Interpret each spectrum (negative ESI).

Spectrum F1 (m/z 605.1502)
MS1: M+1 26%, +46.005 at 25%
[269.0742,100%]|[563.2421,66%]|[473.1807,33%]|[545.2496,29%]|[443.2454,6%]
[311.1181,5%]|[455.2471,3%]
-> Ion formula probably C28H29O15-. This scan alone may not settle the call. Much of the strong signal is not assigned to this ion. Observed at 2894 s. CE 35.

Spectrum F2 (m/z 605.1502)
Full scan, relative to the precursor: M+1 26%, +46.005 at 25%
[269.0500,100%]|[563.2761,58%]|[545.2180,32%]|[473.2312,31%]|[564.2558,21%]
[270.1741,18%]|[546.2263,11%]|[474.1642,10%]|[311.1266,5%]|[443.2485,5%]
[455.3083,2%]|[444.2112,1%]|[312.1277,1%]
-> Ion formula probably C28H29O15-. This scan alone may not settle the call. Much of the strong signal is not assigned to this ion. Observed at 2894 s. CE 35.

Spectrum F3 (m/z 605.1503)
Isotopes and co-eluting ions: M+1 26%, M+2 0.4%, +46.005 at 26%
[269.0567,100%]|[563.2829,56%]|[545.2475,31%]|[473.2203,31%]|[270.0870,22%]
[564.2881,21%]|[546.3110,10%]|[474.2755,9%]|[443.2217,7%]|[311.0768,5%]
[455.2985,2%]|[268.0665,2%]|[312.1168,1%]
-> Ion formula probably C28H29O15-. This scan alone may not settle the call. Much of the strong signal is not assigned to this ion. Observed at 2896 s. CE 35.

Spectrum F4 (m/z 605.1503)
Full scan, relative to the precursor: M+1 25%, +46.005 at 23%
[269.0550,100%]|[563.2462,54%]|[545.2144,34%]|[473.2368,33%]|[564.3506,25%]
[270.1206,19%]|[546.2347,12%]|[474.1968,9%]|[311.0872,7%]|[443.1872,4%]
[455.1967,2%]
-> Ion formula probably C28H29O15-. This scan alone may not settle the call. Much of the strong signal is not assigned to this ion. Observed at 2898 s. CE 35.

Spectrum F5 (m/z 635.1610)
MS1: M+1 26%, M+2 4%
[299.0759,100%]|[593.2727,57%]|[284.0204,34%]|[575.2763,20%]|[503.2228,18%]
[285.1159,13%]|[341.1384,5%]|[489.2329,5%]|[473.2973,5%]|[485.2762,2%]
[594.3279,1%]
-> Composition C29H31O16-; not identified further. This scan alone may not settle the call. Much of the strong signal is not assigned to this ion. Observed at 2905 s. CE 35.

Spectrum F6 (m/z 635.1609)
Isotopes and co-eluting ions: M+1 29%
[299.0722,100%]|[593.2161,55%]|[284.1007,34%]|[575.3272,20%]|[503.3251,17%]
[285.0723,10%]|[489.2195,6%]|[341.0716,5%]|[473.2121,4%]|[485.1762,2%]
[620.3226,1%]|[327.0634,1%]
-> Ion formula probably C29H31O16-. This scan alone may not settle the call. Much of the strong signal is not assigned to this ion. Observed at 2909 s. CE 35.

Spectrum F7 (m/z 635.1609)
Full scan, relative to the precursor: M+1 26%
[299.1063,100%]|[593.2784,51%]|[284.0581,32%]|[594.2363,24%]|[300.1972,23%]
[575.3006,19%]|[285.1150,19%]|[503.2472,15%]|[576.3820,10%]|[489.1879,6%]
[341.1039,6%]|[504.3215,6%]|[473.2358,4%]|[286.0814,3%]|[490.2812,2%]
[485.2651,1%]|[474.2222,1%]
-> Composition C29H31O16-; not identified further. This scan alone may not settle the call. Observed at 2911 s. CE 35.

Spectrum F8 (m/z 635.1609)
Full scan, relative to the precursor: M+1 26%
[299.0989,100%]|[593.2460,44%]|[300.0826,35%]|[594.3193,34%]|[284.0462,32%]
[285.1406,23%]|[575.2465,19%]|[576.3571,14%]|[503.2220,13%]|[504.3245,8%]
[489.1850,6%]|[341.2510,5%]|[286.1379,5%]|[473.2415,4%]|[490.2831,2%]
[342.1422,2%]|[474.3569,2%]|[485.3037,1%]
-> Composition C29H31O16-; not identified further. This scan alone may not settle the call. Observed at 2913 s. CE 35.

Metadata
Listed for the study as a whole: Petroselinum crispum, blank sample
Mass spectrometer: LTQ-FT (Thermo Fisher Scientific)
Sample: tissue: shoot; cultivar: Paramount; organism: Petroselinum crispum
Title: LC-MS analysis of parsley
